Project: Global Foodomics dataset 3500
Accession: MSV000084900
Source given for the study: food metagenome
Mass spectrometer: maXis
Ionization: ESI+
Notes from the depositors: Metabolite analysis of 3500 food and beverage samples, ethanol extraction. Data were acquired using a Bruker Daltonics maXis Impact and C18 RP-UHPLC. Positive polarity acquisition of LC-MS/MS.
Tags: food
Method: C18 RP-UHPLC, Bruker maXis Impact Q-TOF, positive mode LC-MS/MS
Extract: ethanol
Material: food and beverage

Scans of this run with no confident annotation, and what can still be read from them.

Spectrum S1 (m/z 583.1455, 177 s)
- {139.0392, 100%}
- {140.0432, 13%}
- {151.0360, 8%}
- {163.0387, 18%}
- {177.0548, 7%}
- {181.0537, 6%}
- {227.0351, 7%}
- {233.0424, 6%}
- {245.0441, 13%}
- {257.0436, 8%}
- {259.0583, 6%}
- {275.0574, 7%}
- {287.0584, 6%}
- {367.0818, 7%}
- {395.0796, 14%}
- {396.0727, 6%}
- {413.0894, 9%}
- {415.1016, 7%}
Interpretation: Best ion formula, uncertain: C29H27O13+. This scan alone may not settle the call.
Peak formulas, by exact mass: 139.0392 C7H7O3+; 163.0387 C9H7O3+; 177.0548 C10H9O3+; 245.0441 C13H9O5+; 257.0436 C14H9O5+; 367.0818 C20H15O7+; 415.1016 C21H19O9+

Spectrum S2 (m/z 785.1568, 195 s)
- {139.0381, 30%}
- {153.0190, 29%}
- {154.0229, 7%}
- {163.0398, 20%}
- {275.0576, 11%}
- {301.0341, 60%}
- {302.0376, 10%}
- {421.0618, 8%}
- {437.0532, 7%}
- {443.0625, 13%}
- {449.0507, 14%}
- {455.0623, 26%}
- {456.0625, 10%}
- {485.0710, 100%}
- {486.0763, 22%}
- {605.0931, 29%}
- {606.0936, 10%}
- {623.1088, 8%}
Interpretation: Likely formula C36H32O20 ([M+H]+, ion C36H33O20+).
Peak formulas, by exact mass: 139.0381 C7H7O3+; 153.0190 C7H5O4+; 163.0398 C9H7O3+; 301.0341 C15H9O7+; 421.0618 C15H17O14+; 443.0625 C21H15O11+; 449.0507 C23H13O10+; 455.0623 C22H15O11+; 485.0710 C23H17O12+; 605.0931 C30H21O14+
Structure candidates for C36H32O20 [M+H]+, most likely first: Desgalloyl theaflavonin, O=c1c(OC2OC(CO)C(O)C(O)C2O)c(-c2cc(O)c(O)c(O)c2-c2c(C3Oc4cc(O)cc(O)c4CC3O)cc(O)c(O)c2O)oc2cc(O)cc(O)c12 (34%); none of these (66%)

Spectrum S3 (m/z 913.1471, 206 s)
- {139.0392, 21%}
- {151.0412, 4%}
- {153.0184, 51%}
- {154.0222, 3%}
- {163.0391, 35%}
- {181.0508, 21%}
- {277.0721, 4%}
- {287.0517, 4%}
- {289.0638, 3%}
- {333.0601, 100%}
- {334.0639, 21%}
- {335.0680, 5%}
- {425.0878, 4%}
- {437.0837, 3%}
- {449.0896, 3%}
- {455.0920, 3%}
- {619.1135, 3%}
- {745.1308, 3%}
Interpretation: Best ion formula, uncertain: C44H33O22+.
Peak formulas, by exact mass: 139.0392 C7H7O3+; 153.0184 C7H5O4+; 163.0391 C9H7O3+; 333.0601 C16H13O8+; 425.0878 C22H17O9+
Structure candidates for C44H32O22 [M+H]+, most likely first: O=C1C(O)=CC2(C3Oc4cc(O)cc(O)c4CC3OC(=O)c3cc(O)c(O)c(O)c3)C(=C1O)C(=O)C1(O)C(=O)C=C(C3Oc4cc(O)cc(O)c4CC3OC(=O)c3cc(O)c(O)c(O)c3)C12 (21%); O=C1OC2Cc3c(O)cc(O)c(c3OC2c2cc(O)c(O)c(O)c2)C2c3c(O)cc(O)cc3OC(c3cc(O)c(O)c(O)c3Oc3cc1cc(O)c3O)C2OC(=O)c1cc(O)c(O)c(O)c1 (9%); O=C(OC1Cc2c(O)cc3c(c2OC1c1cc(O)c(O)c(O)c1)C1c2c(O)cc(O)cc2OC(c2cc(O)c(O)c(O)c2)(O3)C1OC(=O)c1cc(O)c(O)c(O)c1)c1cc(O)c(O)c(O)c1 (8%); O=C(OC1Cc2c(O)cc(O)cc2OC1C1=CC(=O)C2(O)C(=O)c3c(C4Oc5cc(O)cc(O)c5CC4OC(=O)c4cc(O)c(O)c(O)c4)cc(O)c(O)c3OC12)c1cc(O)c(O)c(O)c1 (6%); none of these (56%)

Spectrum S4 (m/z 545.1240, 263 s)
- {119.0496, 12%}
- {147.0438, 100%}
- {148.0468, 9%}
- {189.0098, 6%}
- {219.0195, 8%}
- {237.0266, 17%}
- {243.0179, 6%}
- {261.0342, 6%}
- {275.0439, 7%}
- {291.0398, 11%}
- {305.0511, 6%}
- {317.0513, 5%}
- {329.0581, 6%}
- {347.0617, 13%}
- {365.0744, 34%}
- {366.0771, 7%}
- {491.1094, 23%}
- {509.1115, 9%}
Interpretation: No formula scored well. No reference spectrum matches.

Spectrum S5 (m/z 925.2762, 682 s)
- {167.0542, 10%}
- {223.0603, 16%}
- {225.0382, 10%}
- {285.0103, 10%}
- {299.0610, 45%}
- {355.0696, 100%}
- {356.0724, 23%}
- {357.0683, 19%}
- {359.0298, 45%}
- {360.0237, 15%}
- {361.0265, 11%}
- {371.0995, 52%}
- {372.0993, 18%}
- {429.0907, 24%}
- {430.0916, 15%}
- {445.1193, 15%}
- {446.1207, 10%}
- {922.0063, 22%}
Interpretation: Likely siloxane background ion.
